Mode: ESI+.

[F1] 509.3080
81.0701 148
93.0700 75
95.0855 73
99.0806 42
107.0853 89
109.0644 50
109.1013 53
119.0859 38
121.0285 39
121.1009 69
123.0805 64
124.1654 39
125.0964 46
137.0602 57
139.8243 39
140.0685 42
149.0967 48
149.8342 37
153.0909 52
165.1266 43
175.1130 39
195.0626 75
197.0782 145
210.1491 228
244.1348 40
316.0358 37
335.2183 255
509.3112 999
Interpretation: Small ions: 137.0602 C8H9O2+, 125.0964 C8H13O+, 123.0805 C8H11O+, 121.1009 C9H13+, 119.0859 C9H11+, 109.1013 C8H13+, 109.0644 C7H9O+, 107.0853 C8H11+, 99.0806 C6H11O+, 95.0855 C7H11+, 93.0700 C7H9+, 81.0701 C6H9+. No confident formula. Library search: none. Retention 5.2 min.

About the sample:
Mass spectrometer: Q Exactive
Preparation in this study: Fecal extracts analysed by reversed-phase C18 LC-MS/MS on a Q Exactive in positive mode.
This injection: run type: medium control
Dataset: ONR Primary - Rat - fecal
